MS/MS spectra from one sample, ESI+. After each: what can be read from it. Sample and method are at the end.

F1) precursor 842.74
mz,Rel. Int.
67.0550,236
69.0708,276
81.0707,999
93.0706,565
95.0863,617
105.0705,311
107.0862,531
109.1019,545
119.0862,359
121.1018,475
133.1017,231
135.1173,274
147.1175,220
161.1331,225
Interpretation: Low-mass fragments fit 161.1331 C12H17+, 119.0862 C9H11+, 109.1019 C8H13+, 107.0862 C8H11+, 105.0705 C8H9+, 95.0863 C7H11+, 93.0706 C7H9+. Elutes at 8.4 min.

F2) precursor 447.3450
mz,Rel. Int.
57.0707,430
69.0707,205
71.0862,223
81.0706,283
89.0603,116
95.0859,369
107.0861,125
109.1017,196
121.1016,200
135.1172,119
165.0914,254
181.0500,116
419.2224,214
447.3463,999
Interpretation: Low-mass fragments fit 165.0914 C10H13O2+, 109.1017 C8H13+, 107.0861 C8H11+, 95.0859 C7H11+, 89.0603 C4H9O2+, 81.0706 C6H9+, 71.0862 C5H11+. Elutes at 8.5 min.

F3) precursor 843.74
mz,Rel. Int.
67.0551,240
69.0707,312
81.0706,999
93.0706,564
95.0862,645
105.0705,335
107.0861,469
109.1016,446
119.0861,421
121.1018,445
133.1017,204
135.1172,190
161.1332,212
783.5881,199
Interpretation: Low-mass fragments fit 161.1332 C12H17+, 119.0861 C9H11+, 109.1016 C8H13+, 107.0861 C8H11+, 105.0705 C8H9+, 95.0862 C7H11+, 93.0706 C7H9+, 81.0706 C6H9+. Elutes at 8.5 min.

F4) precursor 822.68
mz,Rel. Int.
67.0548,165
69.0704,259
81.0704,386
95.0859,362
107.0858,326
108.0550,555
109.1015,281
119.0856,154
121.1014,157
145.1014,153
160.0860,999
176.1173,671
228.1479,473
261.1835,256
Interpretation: Low-mass fragments fit 145.1014 C11H13+, 119.0856 C9H11+, 109.1015 C8H13+, 107.0858 C8H11+, 95.0859 C7H11+, 81.0704 C6H9+, 69.0704 C5H9+, 67.0548 C5H7+. Elutes at 8.5 min.

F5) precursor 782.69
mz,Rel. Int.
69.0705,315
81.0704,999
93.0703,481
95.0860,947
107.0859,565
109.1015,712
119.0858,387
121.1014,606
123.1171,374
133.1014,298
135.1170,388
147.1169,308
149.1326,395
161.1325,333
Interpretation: Low-mass fragments fit 161.1325 C12H17+, 149.1326 C11H17+, 119.0858 C9H11+, 109.1015 C8H13+, 107.0859 C8H11+, 95.0860 C7H11+, 93.0703 C7H9+, 81.0704 C6H9+, 69.0705 C5H9+. Elutes at 8.5 min.

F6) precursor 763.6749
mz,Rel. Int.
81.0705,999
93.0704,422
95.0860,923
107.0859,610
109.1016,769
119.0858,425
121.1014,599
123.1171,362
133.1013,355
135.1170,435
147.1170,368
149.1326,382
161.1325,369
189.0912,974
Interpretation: Low-mass fragments fit 161.1325 C12H17+, 149.1326 C11H17+, 119.0858 C9H11+, 109.1016 C8H13+, 107.0859 C8H11+, 95.0860 C7H11+, 93.0704 C7H9+, 81.0705 C6H9+. Elutes at 8.5 min.

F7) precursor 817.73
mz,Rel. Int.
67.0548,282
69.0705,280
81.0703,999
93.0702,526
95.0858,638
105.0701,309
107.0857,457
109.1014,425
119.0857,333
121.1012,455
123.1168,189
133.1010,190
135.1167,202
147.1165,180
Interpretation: Low-mass fragments fit 119.0857 C9H11+, 109.1014 C8H13+, 107.0857 C8H11+, 105.0701 C8H9+, 95.0858 C7H11+, 93.0702 C7H9+, 81.0703 C6H9+, 69.0705 C5H9+, 67.0548 C5H7+. Elutes at 8.5 min.

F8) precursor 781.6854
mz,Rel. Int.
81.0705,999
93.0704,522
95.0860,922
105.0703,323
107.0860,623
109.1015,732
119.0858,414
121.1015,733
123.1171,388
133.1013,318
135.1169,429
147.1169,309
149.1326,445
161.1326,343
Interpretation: Low-mass fragments fit 161.1326 C12H17+, 149.1326 C11H17+, 119.0858 C9H11+, 109.1015 C8H13+, 107.0860 C8H11+, 105.0703 C8H9+, 95.0860 C7H11+, 93.0704 C7H9+, 81.0705 C6H9+. Elutes at 8.5 min.

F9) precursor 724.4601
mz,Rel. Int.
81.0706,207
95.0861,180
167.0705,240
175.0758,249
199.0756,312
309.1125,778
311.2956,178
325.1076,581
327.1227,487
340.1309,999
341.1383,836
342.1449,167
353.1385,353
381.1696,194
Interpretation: Low-mass fragments fit 95.0861 C7H11+, 81.0706 C6H9+. Elutes at 8.5 min.

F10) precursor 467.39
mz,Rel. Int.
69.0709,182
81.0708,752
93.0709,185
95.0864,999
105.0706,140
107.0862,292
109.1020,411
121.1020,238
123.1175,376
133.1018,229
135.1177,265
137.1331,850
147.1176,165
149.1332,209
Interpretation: Low-mass fragments fit 149.1332 C11H17+, 137.1331 C10H17+, 109.1020 C8H13+, 107.0862 C8H11+, 105.0706 C8H9+. Elutes at 8.7 min.

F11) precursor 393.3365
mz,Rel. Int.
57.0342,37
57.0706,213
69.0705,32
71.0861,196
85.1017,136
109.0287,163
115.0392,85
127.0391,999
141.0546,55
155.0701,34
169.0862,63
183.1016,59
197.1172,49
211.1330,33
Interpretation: Low-mass fragments fit 141.0546 C7H9O3+, 127.0391 C6H7O3+, 115.0392 C5H7O3+, 109.0287 C6H5O2+, 85.1017 C6H13+, 71.0861 C5H11+. Elutes at 8.7 min.

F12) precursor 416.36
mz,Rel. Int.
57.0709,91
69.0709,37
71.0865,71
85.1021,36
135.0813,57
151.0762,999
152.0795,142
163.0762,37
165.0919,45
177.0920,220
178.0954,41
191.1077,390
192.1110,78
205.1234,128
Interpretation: Best ion formula, uncertain: C28H47O2+. What was isolated is the M+1 isotope of that ion. (p = 0.54). Elutes at 8.7 min.

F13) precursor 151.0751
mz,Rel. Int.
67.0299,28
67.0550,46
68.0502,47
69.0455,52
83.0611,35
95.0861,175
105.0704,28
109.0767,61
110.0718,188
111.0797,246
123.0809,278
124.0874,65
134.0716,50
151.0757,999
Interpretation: Low-mass fragments fit 134.0716 C7H8N3+, 123.0809 C8H11O+, 110.0718 C5H8N3+, 109.0767 C6H9N2+, 105.0704 C8H9+, 95.0861 C7H11+, 83.0611 C4H7N2+. Elutes at 8.7 min.

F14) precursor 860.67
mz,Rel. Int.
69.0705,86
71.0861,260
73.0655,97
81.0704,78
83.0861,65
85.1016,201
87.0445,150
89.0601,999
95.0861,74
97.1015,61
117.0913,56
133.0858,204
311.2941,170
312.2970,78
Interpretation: Low-mass fragments fit 117.0913 C6H13O2+, 97.1015 C7H13+, 95.0861 C7H11+, 89.0601 C4H9O2+, 87.0445 C4H7O2+, 85.1016 C6H13+, 83.0861 C6H11+, 81.0704 C6H9+, 73.0655 C4H9O+, 71.0861 C5H11+, 69.0705 C5H9+. Elutes at 8.8 min.

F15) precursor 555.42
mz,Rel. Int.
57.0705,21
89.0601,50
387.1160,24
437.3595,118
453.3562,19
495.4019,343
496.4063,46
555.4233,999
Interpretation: Low-mass fragments fit 89.0601 C4H9O2+, 57.0705 C4H9+. Elutes at 8.8 min.

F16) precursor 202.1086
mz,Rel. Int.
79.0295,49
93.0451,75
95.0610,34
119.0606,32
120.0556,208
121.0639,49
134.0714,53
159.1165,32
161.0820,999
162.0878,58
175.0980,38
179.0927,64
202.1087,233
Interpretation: Low-mass fragments fit 161.0820 C8H9N4+, 134.0714 C7H8N3+, 120.0556 C6H6N3+, 93.0451 C5H5N2+. Elutes at 8.8 min.

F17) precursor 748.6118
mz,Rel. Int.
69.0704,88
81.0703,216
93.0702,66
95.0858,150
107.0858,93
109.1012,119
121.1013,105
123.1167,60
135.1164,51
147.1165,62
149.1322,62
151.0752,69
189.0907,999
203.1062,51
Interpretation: Low-mass fragments fit 149.1322 C11H17+, 109.1012 C8H13+, 107.0858 C8H11+, 95.0858 C7H11+, 93.0702 C7H9+, 81.0703 C6H9+, 69.0704 C5H9+. Elutes at 8.8 min.

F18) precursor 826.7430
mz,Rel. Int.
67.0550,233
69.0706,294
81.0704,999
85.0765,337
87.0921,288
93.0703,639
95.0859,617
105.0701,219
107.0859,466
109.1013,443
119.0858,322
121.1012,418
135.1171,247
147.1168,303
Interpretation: Low-mass fragments fit 119.0858 C9H11+, 109.1013 C8H13+, 107.0859 C8H11+, 105.0701 C8H9+, 95.0859 C7H11+, 93.0703 C7H9+, 87.0921 C4H11N2+, 85.0765 C4H9N2+, 81.0704 C6H9+, 69.0706 C5H9+. Elutes at 9.0 min.

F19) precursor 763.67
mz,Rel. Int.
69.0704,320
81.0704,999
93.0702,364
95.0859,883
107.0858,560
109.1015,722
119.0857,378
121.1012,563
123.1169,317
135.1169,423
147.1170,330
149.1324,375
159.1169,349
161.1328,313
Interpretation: Low-mass fragments fit 161.1328 C12H17+, 159.1169 C12H15+, 149.1324 C11H17+, 119.0857 C9H11+, 109.1015 C8H13+, 107.0858 C8H11+, 95.0859 C7H11+, 93.0702 C7H9+, 81.0704 C6H9+, 69.0704 C5H9+. Elutes at 9.1 min.

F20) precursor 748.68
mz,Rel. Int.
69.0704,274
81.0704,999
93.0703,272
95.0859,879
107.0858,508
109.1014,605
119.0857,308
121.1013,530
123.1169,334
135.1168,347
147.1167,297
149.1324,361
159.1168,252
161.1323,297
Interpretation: Low-mass fragments fit 161.1323 C12H17+, 159.1168 C12H15+, 149.1324 C11H17+, 119.0857 C9H11+, 109.1014 C8H13+, 107.0858 C8H11+, 95.0859 C7H11+, 93.0703 C7H9+, 81.0704 C6H9+, 69.0704 C5H9+. Elutes at 9.1 min.

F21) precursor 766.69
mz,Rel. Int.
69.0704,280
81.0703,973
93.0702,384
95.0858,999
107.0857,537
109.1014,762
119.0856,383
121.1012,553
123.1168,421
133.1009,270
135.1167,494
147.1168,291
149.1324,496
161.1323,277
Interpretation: Low-mass fragments fit 161.1323 C12H17+, 149.1324 C11H17+, 119.0856 C9H11+, 109.1014 C8H13+, 107.0857 C8H11+, 95.0858 C7H11+, 93.0702 C7H9+, 81.0703 C6H9+, 69.0704 C5H9+. Elutes at 9.2 min.

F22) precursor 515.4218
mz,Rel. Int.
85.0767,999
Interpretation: Low-mass fragments fit 85.0767 C4H9N2+. Elutes at 9.3 min.

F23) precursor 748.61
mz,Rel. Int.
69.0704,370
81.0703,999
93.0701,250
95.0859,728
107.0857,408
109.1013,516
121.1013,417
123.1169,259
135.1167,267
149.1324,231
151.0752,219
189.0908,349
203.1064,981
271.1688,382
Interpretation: Low-mass fragments fit 149.1324 C11H17+, 109.1013 C8H13+, 107.0857 C8H11+, 95.0859 C7H11+, 93.0701 C7H9+, 81.0703 C6H9+, 69.0704 C5H9+. Elutes at 9.4 min.

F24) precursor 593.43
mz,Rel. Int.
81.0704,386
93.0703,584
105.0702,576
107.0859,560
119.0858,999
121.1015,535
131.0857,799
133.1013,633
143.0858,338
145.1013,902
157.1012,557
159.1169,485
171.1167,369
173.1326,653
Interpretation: Low-mass fragments fit 173.1326 C13H17+, 171.1167 C13H15+, 159.1169 C12H15+, 157.1012 C12H13+, 145.1013 C11H13+, 143.0858 C11H11+, 131.0857 C10H11+, 119.0858 C9H11+, 107.0859 C8H11+, 105.0702 C8H9+, 93.0703 C7H9+, 81.0704 C6H9+. Elutes at 9.5 min.

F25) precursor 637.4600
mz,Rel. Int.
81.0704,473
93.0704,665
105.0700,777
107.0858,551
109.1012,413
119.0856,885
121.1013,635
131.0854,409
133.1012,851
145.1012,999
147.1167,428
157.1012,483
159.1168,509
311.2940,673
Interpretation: Low-mass fragments fit 159.1168 C12H15+, 157.1012 C12H13+, 145.1012 C11H13+, 131.0854 C10H11+, 119.0856 C9H11+, 109.1012 C8H13+, 107.0858 C8H11+, 105.0700 C8H9+, 93.0704 C7H9+, 81.0704 C6H9+. Elutes at 9.6 min.

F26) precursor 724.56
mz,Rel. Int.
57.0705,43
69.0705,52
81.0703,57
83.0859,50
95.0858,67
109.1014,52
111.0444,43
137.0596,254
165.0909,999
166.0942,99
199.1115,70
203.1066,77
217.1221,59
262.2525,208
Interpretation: Low-mass fragments fit 109.1014 C8H13+, 95.0858 C7H11+, 81.0703 C6H9+, 69.0705 C5H9+. Elutes at 9.6 min.

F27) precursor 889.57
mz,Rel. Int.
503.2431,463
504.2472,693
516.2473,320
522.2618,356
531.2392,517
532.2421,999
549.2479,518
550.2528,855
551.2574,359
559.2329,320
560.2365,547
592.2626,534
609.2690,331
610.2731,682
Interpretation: Unknown. Elutes at 9.7 min.

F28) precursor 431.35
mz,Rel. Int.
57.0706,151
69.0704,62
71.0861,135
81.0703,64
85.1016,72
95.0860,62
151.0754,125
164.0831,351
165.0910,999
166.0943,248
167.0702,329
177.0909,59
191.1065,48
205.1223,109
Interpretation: Low-mass fragments fit 95.0860 C7H11+, 85.1016 C6H13+, 81.0703 C6H9+, 71.0861 C5H11+, 69.0704 C5H9+. Elutes at 9.8 min.

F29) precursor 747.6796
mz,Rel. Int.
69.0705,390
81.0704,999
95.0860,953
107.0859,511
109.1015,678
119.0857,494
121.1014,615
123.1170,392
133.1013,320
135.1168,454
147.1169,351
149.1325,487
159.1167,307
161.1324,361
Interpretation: Low-mass fragments fit 161.1324 C12H17+, 159.1167 C12H15+, 149.1325 C11H17+, 119.0857 C9H11+, 109.1015 C8H13+, 107.0859 C8H11+, 95.0860 C7H11+, 81.0704 C6H9+, 69.0705 C5H9+. Elutes at 10.1 min.

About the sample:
Sample origin: Euphorbiaceae
MS platform: Q-Exactive Plus
Preparation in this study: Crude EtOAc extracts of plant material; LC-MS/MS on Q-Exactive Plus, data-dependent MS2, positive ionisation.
Method: Q-Exactive Plus, ddMS2, positive mode
Setting: New Caledonia
Extract: ethyl acetate
Material: plant crude extract
Data set: New Caledonian Euphorbiaceae part2
